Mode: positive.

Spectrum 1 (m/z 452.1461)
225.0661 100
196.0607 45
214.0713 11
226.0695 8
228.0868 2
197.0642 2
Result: No formula scored well. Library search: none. Retention time: 2127 s.

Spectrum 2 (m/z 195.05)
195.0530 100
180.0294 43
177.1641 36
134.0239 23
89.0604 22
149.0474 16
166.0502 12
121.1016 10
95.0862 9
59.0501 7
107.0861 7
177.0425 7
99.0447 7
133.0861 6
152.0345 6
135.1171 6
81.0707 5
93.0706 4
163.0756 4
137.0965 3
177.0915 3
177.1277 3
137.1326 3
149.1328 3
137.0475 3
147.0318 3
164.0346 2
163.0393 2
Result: No formula scored well. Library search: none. Retention time: 2130 s.

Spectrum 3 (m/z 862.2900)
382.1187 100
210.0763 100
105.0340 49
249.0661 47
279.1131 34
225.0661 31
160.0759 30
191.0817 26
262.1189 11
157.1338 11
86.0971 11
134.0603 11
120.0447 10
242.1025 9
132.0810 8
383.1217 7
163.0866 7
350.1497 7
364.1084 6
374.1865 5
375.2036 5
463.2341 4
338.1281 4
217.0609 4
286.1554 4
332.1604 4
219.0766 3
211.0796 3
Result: Small ions: 163.0866 C9H11N2O+, 157.1338 C8H17N2O+, 132.0810 C9H10N+, 86.0971 C5H12N+. No formula scored well. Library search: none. Retention time: 2130 s.

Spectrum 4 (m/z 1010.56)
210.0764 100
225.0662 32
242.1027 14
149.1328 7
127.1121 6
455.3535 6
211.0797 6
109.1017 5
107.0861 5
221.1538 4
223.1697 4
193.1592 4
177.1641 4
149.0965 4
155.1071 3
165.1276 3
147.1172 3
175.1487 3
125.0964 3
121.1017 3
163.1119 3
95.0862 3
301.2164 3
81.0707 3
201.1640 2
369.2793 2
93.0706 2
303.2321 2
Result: Small ions: 149.1328 C11H17+, 127.1121 C8H15O+, 109.1017 C8H13+. No formula scored well. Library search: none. Retention time: 2132 s.

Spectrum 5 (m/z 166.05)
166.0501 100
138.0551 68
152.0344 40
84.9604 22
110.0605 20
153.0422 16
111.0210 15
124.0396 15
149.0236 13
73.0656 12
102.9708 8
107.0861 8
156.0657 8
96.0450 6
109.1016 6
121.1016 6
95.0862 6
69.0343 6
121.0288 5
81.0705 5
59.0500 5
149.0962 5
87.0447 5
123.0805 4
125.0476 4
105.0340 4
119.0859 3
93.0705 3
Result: Small ions: 138.0551 C7H8NO2+, 124.0396 C6H6NO2+, 110.0605 C6H8NO+, 96.0450 C5H6NO+, 87.0447 C4H7O2+. No formula scored well. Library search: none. Retention time: 2135 s.

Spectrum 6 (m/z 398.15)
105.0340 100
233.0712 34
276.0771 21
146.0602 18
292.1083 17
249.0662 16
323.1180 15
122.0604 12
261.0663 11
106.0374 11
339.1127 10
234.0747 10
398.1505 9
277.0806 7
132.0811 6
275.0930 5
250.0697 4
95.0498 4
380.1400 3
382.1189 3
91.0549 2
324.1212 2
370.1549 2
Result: Small ions: 132.0811 C9H10N+, 122.0604 C7H8NO+. No formula scored well. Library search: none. Retention time: 2153 s.

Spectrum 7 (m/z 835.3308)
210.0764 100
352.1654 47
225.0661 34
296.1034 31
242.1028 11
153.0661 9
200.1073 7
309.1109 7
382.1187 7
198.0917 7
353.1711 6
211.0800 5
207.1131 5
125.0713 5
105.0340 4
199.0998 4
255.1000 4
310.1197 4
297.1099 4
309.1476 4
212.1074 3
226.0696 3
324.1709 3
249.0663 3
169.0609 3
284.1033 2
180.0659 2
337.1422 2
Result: Small ions: 153.0661 C7H9N2O2+, 125.0713 C6H9N2O+. No formula scored well. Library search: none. Retention time: 2159 s.

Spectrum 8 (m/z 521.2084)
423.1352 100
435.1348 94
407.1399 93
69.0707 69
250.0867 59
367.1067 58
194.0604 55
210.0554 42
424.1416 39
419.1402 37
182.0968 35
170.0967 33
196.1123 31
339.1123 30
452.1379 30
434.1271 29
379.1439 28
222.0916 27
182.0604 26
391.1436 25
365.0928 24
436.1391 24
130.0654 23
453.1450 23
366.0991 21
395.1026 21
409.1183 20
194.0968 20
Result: Small ions: 170.0967 C12H12N+, 130.0654 C9H8N+. No formula scored well. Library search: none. Retention time: 2159 s.

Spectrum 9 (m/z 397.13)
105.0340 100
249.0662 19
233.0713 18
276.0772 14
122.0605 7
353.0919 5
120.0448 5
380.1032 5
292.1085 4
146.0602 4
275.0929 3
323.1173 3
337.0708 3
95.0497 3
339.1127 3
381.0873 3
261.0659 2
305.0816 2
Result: Small ions: 122.0605 C7H8NO+. No formula scored well. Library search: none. Retention time: 2160 s.

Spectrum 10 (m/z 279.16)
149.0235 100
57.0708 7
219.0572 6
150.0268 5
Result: No formula scored well. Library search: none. Retention time: 2165 s.

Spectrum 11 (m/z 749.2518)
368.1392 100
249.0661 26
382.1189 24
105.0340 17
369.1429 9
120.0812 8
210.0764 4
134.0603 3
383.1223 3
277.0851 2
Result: Small ions: 120.0812 C8H10N+. No formula scored well. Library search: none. Retention time: 2166 s.

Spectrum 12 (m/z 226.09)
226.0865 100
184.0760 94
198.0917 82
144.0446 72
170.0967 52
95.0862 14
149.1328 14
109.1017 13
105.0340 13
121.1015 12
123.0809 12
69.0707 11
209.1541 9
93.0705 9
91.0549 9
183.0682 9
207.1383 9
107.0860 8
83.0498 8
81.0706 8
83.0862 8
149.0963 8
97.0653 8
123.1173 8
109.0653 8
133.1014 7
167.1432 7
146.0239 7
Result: Small ions: 149.0963 C10H13O+, 123.0809 C8H11O+, 121.1015 C9H13+, 109.1017 C8H13+, 107.0860 C8H11+, 95.0862 C7H11+, 93.0705 C7H9+, 91.0549 C7H7+. No formula scored well. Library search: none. Retention time: 2176 s.

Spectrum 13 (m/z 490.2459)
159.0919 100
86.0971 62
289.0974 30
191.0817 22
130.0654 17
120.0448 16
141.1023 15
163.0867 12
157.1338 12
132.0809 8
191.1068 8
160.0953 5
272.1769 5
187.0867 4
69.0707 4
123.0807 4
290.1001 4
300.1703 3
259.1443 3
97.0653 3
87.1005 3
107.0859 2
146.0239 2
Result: Small ions: 163.0867 C9H11N2O+, 159.0919 C10H11N2+, 157.1338 C8H17N2O+, 141.1023 C7H13N2O+, 132.0809 C9H10N+, 130.0654 C9H8N+. No formula scored well. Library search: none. Retention time: 2180 s.

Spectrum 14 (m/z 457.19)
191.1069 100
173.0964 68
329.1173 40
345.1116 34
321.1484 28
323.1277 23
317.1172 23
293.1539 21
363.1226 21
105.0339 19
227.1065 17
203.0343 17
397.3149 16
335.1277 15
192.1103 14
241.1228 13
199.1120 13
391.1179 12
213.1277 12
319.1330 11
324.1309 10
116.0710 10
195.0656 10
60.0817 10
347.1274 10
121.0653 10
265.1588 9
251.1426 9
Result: Small ions: 121.0653 C8H9O+, 116.0710 C5H10NO2+. No formula scored well. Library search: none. Retention time: 2181 s.

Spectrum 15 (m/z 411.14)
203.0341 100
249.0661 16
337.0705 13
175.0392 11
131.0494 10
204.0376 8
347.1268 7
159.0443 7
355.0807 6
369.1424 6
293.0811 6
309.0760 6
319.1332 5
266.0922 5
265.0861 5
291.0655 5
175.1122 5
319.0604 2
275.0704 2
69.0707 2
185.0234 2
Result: No formula scored well. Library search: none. Retention time: 2182 s.

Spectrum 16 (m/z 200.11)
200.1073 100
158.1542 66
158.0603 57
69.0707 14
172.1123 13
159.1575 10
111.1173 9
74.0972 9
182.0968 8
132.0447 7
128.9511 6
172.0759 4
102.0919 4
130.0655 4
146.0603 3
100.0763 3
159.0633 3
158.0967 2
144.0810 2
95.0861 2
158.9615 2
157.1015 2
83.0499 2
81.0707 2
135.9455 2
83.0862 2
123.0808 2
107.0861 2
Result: Small ions: 111.1173 C8H15+, 102.0919 C5H12NO+. No formula scored well. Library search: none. Retention time: 2189 s.

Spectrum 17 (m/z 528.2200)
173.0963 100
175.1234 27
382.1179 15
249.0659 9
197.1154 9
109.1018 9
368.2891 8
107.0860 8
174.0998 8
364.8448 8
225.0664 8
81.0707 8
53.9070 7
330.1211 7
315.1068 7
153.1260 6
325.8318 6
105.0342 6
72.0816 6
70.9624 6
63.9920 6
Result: Small ions: 109.1018 C8H13+, 107.0860 C8H11+. No formula scored well. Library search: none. Retention time: 2190 s.

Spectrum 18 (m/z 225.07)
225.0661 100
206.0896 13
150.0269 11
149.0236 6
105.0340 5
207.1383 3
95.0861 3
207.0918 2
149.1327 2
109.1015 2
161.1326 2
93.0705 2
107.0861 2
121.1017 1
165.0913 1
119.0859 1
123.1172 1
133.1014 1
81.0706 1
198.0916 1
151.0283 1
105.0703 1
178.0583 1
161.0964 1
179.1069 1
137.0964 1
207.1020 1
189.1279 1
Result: Small ions: 165.0913 C10H13O2+, 133.1014 C10H13+, 121.1017 C9H13+, 119.0859 C9H11+, 109.1015 C8H13+, 107.0861 C8H11+, 95.0861 C7H11+, 93.0705 C7H9+. No formula scored well. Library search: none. Retention time: 2191 s.

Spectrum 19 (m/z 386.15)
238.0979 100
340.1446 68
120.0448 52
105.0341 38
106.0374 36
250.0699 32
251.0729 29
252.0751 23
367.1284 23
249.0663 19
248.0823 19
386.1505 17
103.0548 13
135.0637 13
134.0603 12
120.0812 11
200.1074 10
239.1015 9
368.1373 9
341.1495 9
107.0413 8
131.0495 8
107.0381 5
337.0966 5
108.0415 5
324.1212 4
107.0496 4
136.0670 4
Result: Small ions: 120.0812 C8H10N+, 103.0548 C8H7+. No formula scored well. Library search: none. Retention time: 2202 s.

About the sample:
Sample origin: Aspergillus terreus
Mass spectrometer: Q Exactive
Title: FAC-MS A terreus
